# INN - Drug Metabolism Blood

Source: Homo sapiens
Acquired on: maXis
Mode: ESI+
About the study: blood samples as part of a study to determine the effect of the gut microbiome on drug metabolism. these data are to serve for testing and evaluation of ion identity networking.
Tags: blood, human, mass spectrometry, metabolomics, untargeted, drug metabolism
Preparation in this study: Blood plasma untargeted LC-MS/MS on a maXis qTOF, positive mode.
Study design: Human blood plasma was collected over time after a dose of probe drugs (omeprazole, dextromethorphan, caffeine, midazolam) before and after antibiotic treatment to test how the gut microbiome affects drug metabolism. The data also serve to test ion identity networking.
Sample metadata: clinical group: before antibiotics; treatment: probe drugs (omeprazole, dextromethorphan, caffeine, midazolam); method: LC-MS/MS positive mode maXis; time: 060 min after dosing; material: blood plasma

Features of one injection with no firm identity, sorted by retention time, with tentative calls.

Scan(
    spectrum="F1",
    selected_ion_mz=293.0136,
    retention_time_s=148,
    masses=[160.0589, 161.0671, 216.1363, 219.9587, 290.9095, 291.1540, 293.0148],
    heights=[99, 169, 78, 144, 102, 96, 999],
    ann=["", "C7H10N2NaO+", "", "", "", "", "precursor"]
)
Likely sulfamethizole, Cc1nnc(NS(=O)(=O)c2ccc(N)cc2)s1 (C9H10N4O2S2, [M+Na]+). Likely class: Benzene and substituted derivatives. Another ion of the same compound would help confirm this. (p = 0.87)

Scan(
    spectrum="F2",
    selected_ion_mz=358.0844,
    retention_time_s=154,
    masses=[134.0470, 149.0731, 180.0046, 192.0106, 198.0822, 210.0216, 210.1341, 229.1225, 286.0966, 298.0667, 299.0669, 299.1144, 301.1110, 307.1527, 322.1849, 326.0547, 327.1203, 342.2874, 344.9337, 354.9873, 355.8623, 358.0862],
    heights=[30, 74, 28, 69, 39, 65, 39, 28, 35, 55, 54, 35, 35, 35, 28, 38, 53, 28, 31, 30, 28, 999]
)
Ion formula probably C17H16N3O4S+. A better scan would help confirm this.

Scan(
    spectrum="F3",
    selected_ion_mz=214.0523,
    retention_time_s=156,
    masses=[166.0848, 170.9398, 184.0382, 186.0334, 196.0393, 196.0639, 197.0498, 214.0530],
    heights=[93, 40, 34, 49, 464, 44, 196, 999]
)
The ion is C9H12NO3S+. A better scan would help confirm this.

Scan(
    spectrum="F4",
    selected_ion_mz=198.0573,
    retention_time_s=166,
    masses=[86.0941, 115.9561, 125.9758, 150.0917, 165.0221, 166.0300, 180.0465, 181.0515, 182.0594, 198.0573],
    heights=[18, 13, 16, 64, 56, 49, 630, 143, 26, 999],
    ann=["", "", "", "C9H12NO+ (OS lost)", "", "C8H8NOS+ (CH4O lost)", "C9H10NOS+ (H2O lost)", "", "", "precursor"]
)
Ion C9H12NO2S+, likely [M+H]+ of C9H11NO2S; structure open. (p = 0.84)

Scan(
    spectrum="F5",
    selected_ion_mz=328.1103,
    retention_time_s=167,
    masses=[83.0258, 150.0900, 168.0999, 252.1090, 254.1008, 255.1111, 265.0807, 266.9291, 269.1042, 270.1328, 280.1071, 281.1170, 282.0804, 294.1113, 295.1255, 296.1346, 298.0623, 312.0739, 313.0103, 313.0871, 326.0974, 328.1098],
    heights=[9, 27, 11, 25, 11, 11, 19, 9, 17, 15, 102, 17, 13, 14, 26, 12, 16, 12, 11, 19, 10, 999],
    ann=["", "C9H12NO+", "C9H14NO2+", "", "C16H16NS+ (CH2N2O2 lost)", "C15H15N2O2+ (C2H3NS lost)", "C16H13N2S+ (CH5NO2 lost)", "", "", "", "C16H14N3O2+ (CH4S lost)", "", "", "", "", "", "C15H12N3O2S+ (C2H6 lost)", "", "", "", "", "precursor"]
)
Ion formula probably C17H18N3O2S+. (p = 0.52)

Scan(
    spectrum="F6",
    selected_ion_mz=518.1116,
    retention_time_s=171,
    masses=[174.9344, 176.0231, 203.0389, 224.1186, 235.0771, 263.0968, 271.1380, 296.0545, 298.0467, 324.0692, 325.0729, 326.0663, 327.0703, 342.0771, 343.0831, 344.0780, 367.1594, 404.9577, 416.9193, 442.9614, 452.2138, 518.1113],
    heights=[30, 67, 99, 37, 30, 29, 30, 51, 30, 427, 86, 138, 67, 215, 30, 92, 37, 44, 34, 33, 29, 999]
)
Tentatively 1-hydroxymidazolam beta-glucuronide, O=C(O)C1OC(OCc2ncc3n2-c2ccc(Cl)cc2C(c2ccccc2F)=NC3)C(O)C(O)C1O or a related isomer (C24H21ClFN3O7, [M+H]+). Likely class: Benzodiazepines. (p = 0.62).
Candidates for C24H21ClFN3O7 [M+H]+, with the chance of each: 0.62 1-hydroxymidazolam beta-glucuronide, O=C(O)C1OC(OCc2ncc3n2-c2ccc(Cl)cc2C(c2ccccc2F)=NC3)C(O)C(O)C1O; 0.05 4-hydroxymidazolam beta-glucuronide, Cc1ncc2n1-c1ccc(Cl)cc1C(c1ccccc1F)=NC2OC1OC(C(=O)O)C(O)C(O)C1O; 0.33 not listed

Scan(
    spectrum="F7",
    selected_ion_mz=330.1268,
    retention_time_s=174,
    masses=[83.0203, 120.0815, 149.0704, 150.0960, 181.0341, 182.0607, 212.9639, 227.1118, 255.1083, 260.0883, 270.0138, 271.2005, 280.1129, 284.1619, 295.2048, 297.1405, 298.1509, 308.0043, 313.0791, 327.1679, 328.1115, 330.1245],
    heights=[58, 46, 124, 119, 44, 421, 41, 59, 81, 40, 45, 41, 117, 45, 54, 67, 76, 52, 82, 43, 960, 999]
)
Ion formula probably C17H20N3O2S+.

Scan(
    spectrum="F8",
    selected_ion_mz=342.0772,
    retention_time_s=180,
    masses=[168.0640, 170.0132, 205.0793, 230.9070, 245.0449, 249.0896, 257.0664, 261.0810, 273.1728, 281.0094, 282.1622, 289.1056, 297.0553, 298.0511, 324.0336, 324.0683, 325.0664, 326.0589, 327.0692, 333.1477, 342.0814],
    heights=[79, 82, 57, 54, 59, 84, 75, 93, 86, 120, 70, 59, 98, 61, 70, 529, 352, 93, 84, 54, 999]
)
The ion is C18H14ClFN3O+. A better scan would help confirm this.
